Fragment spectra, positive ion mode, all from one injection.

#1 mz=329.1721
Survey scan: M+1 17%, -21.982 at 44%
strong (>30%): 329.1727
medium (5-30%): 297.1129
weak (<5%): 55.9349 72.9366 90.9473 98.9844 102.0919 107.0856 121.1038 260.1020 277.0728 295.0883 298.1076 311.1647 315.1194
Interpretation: Ion formula probably C18H26NaO4+. This scan alone may not settle the call. Retention 11.7 min. CE 32.

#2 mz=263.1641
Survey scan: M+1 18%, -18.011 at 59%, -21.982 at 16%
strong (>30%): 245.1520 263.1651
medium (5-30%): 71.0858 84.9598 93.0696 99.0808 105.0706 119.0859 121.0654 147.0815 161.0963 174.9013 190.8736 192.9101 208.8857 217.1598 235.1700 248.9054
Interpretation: Ion formula C16H23O3+; adduct and structure open. Retention 11.7 min. CE 32.

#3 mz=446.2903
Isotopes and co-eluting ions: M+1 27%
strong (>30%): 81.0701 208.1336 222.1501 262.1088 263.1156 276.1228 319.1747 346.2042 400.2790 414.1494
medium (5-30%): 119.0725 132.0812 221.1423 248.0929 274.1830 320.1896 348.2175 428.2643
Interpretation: Ion formula probably C26H40NO5+. This scan alone may not settle the call. Retention 11.7 min. CE 32.

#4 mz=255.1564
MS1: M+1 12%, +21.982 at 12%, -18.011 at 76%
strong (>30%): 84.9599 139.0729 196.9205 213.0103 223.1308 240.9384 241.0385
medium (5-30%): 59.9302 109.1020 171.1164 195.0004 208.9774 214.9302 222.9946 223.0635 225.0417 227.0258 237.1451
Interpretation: Neutral losses: H2O to 237.1451, CH4O to 223.1308. Formula: undetermined. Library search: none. Retention 11.7 min. CE 32.

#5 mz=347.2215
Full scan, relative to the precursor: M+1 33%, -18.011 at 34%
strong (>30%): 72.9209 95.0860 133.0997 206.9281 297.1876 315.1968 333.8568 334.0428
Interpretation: Ion formula C21H31O4+; adduct and structure open. Retention 11.7 min. CE 32.

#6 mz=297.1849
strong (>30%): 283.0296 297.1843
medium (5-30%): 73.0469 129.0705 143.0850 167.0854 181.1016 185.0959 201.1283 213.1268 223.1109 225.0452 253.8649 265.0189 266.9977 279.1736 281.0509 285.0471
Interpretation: Ion formula probably C20H25O2+. The spectrum may be mixed. Retention 11.8 min. CE 32.

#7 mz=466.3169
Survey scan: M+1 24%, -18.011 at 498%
strong (>30%): 198.1855 [C12H24NO+] 244.1911 [C13H26NO3+] 366.1729
medium (5-30%): 69.0704 [C5H9+] 84.0806 [C5H10N+] 95.0854 [C7H11+] 119.0724 130.1227 [C7H16NO+] 133.0326 165.0786 198.1437 198.2246 244.2455 320.1719 322.2011 [C18H28NO4+] 420.3019 434.2907 [C25H40NO5+ (CH4O lost)] 448.3028
Interpretation: Ion formula C26H44NO6+; adduct and structure open. This scan alone may not settle the call. (p = 0.93). Retention 11.8 min. CE 32.

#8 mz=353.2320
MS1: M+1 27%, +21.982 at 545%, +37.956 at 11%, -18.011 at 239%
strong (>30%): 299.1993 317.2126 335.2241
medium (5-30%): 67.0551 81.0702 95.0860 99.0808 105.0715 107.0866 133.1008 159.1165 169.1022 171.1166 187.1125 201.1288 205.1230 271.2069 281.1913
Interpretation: Ion C20H33O5+, likely [M+H]+ of C20H32O5; structure open. Retention 11.7 min. CE 32.

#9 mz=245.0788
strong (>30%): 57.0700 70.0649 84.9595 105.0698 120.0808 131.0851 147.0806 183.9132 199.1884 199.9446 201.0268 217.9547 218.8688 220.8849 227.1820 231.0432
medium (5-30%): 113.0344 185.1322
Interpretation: Low-mass fragments fit 131.0851 C10H11+, 113.0344 C4H5N2O2+, 105.0698 C8H9+, 70.0649 C4H8N+, 57.0700 C4H9+. Possible markers: 70.0649 (proline immonium). Formula: undetermined. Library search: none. The spectrum may be mixed. Retention 11.8 min. CE 32.

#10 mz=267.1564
strong (>30%): 235.1305 [C12H20NaO3+ (CH4O lost)] 249.1458 [C13H22NaO3+ (H2O lost)]
medium (5-30%): 84.9600 95.0856 [C7H11+] 106.9646 109.9080 169.0841 [C7H14NaO3+ (C6H10O lost)] 172.0406 208.8318 235.0545 253.0715
Interpretation: Ion C13H24NaO4+, likely [M+Na]+ of C13H24O4; structure open. (p = 0.83) The spectrum may be mixed. Retention 11.8 min. CE 32.
Possible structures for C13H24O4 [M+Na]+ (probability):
Brassylic acid, O=C(O)CCCCCCCCCCCC(=O)O (0.17)
not listed (0.83)

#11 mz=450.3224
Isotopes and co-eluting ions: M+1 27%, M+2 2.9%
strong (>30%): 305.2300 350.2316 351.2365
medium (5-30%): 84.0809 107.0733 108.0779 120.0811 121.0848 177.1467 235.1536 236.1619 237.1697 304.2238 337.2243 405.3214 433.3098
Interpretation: Low-mass fragments fit 120.0811 C8H10N+, 84.0809 C5H10N+. Formula: undetermined. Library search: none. Retention 11.7 min. CE 32.

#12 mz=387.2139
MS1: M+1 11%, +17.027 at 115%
strong (>30%): 355.1876 [C20H28NaO4+ (CH4O lost)]
medium (5-30%): 369.1169 387.2187 [C21H32NaO5+ precursor]
Interpretation: Ion formula C21H32NaO5+; adduct and structure open. This scan alone may not settle the call. (p = 0.90). Retention 11.7 min. CE 32.

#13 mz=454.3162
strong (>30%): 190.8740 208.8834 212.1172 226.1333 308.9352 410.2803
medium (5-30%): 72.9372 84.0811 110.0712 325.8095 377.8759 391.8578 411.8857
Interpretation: Low-mass fragments fit 110.0712 C5H8N3+, 84.0811 C5H10N+. Possible markers: 110.0712 (histidine immonium), 84.0811 (lysine or pipecolate immonium). Formula: undetermined. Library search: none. Retention 11.8 min. CE 32.

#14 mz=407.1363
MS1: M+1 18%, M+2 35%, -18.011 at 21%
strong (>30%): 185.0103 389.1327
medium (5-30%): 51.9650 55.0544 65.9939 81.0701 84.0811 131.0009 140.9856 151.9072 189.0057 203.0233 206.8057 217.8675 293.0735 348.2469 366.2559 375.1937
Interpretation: Low-mass fragments fit 84.0811 C5H10N+, 81.0701 C6H9+, 55.0544 C4H7+. Possible markers: 84.0811 (lysine or pipecolate immonium). Formula: undetermined. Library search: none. Retention 11.7 min. CE 32.

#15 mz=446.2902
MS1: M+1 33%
strong (>30%): 222.1499 [C13H20NO2+] 249.1020 262.1077 [C14H16NO4+] 263.1155 [C14H17NO4+•] 276.1226 [C15H18NO4+] 319.1794 346.2029 [C20H28NO4+] 400.2815
medium (5-30%): 81.0695 [C6H9+] 119.0727 [C8H9N+•] 132.0812 [C9H10N+] 176.1452 201.1535 208.1351 246.1490 [C15H20NO2+] 274.1818 320.1885 428.2708
Interpretation: Ion formula probably C26H40NO5+. This scan alone may not settle the call. (p = 0.79). Retention 11.8 min. CE 32.

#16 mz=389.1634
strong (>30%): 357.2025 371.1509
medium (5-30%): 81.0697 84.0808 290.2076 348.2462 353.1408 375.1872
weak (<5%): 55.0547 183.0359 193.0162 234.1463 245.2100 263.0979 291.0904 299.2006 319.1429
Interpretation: Low-mass fragments fit 84.0808 C5H10N+, 81.0697 C6H9+. Formula: undetermined. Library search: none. The spectrum may be mixed. Retention 11.7 min. CE 32.

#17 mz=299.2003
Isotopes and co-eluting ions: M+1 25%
strong (>30%): 299.2008 [C20H27O2+ precursor]
medium (5-30%): 129.0699 [C10H9+] 131.0851 [C10H11+] 155.0854 [C12H11+] 159.0809 [C11H11O+] 169.1011 [C13H13+] 183.1164 [C14H15+] 197.1329 [C15H17+] 201.1286 215.1435 [C15H19O+ (C5H8O lost)] 239.1814 253.1982 281.1907 [C20H25O+ (H2O lost)]
weak (<5%): 105.0700 [C8H9+] 117.0704 [C9H9+] 143.0871 171.1167 [C13H15+] 263.1784
Interpretation: [M+H-H2O]+ of C20H28O3; probably 15-deoxy-PGJ2, CCCCCC=CC=C1C(=O)C=CC1CC=CCCCC(=O)O or a near isomer. (p = 0.71). Retention 11.8 min. CE 32.
Possible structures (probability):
15-deoxy-PGJ2, CCCCCC=CC=C1C(=O)C=CC1CC=CCCCC(=O)O as [M+H-H2O]+ (0.28)
Prostaglandin J2, CCCCCC(O)C=CC1C(=O)C=CC1CC=CCCCC(=O)O as [M+H-2H2O]+ (0.17)
CCCCCC=CC=C1C(=O)CC(O)C1CC=CCCCC(=O)O as [M+H-2H2O]+ (0.07)
15-deoxy-Delta(12,14)-prostaglandin A2, CCCCCC=CC=C1C=CC(=O)C1CC=CCCCC(=O)O as [M+H-H2O]+ (0.05)
not listed (0.43)

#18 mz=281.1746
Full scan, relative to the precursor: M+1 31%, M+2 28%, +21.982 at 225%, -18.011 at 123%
strong (>30%): 245.1538 [C16H21O2+ (2 H2O lost)] 263.1626
medium (5-30%): 65.9031 71.0854 [C5H11+] 84.9595 105.0700 [C8H9+] 121.0646 [C8H9O+] 147.0805 [C10H11O+] 165.0903 [C10H13O2+] 203.1416 208.8839 217.1586 [C15H21O+ (CH2O2 + H2O lost)] 235.1680
Interpretation: Ion C16H25O4+, likely [M+H]+ of C16H24O4; structure open. (p = 0.93). Retention 11.7 min. CE 32.

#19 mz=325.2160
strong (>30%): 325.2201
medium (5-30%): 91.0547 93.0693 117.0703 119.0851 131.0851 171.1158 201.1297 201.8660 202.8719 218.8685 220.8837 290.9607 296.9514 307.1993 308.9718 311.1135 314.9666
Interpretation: Low-mass fragments fit 131.0851 C10H11+, 119.0851 C9H11+, 117.0703 C9H9+, 91.0547 C7H7+. Possible markers: 91.0547 (benzyl or tropylium). Formula: undetermined. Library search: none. The spectrum may be mixed. Retention 11.8 min. CE 32.

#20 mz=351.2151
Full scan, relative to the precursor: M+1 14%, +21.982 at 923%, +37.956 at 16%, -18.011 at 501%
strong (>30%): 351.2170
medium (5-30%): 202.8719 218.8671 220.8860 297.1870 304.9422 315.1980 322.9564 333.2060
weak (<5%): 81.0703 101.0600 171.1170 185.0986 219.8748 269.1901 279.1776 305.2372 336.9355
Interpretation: Ion C20H31O5+, likely [M+H]+ of C20H30O5; structure open. Retention 11.8 min. CE 32.

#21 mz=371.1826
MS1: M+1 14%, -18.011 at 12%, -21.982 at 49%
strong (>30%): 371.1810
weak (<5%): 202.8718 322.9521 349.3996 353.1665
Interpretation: Ion formula probably C20H28NaO5+. This scan alone may not settle the call. Retention 11.7 min. CE 32.

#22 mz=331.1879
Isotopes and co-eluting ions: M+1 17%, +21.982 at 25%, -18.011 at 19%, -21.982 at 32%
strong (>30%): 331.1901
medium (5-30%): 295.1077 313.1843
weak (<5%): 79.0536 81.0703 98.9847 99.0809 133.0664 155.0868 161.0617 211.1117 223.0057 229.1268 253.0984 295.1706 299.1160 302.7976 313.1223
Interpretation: Ion formula probably C18H28NaO4+. This scan alone may not settle the call. Retention 11.7 min. CE 32.

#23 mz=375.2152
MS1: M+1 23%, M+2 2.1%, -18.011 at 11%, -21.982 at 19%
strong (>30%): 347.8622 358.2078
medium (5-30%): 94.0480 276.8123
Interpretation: Ion formula probably C20H32NaO5+. This scan alone may not settle the call. Some main peaks are unassigned, so the spectrum may be mixed. Retention 11.8 min. CE 32.

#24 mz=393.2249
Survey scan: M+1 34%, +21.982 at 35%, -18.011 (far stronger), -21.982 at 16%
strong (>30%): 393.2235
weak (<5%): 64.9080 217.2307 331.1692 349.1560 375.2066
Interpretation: Ion formula C20H34NaO6+; adduct and structure open. This scan alone may not settle the call. Retention 11.8 min. CE 32.

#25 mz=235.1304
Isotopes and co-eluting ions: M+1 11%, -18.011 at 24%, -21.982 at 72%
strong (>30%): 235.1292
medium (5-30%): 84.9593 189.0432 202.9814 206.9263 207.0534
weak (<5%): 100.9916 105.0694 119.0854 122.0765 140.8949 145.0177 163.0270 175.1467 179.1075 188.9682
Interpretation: Formula: undetermined. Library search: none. Retention 11.8 min. CE 32.

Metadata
Source: Homo sapiens
Instrument: Thermo Q Exactive HF-X Orbitrap
This injection: birth outcome: Live birth; material: seminal plasma; clinical group: normal semen quality; seminal quality: NSQ; chromatography: Reversed phase; Acquity UPLC HSS T3 C18 (100 x 2.1mm, 1.8um)
Title: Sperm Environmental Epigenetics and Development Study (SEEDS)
